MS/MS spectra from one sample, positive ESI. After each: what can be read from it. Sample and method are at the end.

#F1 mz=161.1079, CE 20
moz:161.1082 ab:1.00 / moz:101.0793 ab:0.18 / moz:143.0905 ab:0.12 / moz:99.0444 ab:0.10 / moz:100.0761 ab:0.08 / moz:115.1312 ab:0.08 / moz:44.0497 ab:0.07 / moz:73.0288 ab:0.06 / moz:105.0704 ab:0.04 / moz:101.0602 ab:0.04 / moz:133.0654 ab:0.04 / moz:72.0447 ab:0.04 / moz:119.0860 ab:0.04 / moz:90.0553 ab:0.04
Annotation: Ion formula probably C10H13N2+.

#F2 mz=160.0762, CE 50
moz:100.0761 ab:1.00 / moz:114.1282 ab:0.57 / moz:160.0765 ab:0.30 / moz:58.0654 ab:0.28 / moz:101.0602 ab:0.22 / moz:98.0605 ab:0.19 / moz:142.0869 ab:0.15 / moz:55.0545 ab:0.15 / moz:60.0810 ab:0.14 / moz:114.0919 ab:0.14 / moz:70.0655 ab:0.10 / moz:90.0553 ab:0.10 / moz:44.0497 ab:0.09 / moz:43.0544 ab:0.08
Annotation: The ion is C10H10NO+.

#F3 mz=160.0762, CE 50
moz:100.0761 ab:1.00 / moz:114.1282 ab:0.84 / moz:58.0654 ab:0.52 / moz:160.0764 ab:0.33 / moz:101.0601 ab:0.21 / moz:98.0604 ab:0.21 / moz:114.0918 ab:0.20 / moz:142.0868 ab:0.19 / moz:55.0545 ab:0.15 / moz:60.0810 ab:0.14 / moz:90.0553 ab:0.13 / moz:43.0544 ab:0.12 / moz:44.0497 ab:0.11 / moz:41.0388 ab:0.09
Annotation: The ion is C10H10NO+.

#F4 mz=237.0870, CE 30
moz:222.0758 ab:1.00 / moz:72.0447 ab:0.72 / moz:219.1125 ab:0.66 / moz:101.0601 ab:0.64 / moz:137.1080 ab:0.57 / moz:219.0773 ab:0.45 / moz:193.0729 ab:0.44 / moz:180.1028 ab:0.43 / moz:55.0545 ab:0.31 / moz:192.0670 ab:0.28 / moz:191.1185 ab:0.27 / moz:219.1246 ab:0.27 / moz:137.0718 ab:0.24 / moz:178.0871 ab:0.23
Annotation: Precursor loses H2O to 219.0773, CH3NO to 192.0670. Fragments with one fitting formula: 137.1080 C8H13N2+, 137.0718 C7H9N2O+, 101.0601 C5H9O2+, 72.0447 C3H6NO+, 55.0545 C4H7+.

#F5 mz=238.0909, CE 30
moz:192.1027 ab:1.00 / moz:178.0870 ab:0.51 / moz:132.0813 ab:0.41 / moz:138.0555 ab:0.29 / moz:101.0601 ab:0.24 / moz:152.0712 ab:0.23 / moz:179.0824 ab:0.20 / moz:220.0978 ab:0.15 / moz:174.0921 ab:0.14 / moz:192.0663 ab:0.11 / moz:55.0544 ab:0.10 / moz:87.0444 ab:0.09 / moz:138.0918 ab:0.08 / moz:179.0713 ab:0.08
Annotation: Formula candidates: C12H16NO2S+ 0.39. Fragments with one fitting formula: 152.0712 C8H10NO2+, 138.0918 C8H12NO+, 138.0555 C7H8NO2+, 132.0813 C9H10N+, 101.0601 C5H9O2+, 87.0444 C4H7O2+, 55.0544 C4H7+.

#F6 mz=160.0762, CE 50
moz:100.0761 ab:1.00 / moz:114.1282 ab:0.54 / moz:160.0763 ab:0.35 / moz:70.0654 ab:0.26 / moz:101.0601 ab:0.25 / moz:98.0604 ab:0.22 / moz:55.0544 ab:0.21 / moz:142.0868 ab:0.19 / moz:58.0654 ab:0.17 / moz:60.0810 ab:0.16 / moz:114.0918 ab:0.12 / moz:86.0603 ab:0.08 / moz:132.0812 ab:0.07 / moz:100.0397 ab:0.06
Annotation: Ion formula probably C10H10NO+.

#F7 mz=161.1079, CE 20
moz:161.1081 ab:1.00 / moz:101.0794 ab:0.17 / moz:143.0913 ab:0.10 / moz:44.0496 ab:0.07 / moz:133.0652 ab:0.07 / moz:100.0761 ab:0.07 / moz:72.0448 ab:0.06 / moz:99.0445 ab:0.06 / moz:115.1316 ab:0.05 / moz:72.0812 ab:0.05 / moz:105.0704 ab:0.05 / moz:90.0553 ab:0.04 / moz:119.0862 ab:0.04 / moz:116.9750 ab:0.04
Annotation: Ion formula probably C10H13N2+.

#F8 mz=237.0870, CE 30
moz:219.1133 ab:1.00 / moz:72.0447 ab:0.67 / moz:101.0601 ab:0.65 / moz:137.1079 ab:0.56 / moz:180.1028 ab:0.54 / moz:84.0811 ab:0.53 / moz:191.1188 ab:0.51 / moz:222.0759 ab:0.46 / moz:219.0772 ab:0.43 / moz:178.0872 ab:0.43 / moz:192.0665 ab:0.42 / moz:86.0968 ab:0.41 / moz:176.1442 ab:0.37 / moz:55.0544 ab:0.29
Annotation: Precursor loses H2O to 219.0772, CH3NO to 192.0665. Fragments with one fitting formula: 137.1079 C8H13N2+, 101.0601 C5H9O2+, 84.0811 C5H10N+, 72.0447 C3H6NO+, 55.0544 C4H7+.

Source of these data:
Mass spectrometer: Thermo Orbitrap Exploris 480
Clinical group: ME/CFS patient
Extract: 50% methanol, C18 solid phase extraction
Material: feces
Sample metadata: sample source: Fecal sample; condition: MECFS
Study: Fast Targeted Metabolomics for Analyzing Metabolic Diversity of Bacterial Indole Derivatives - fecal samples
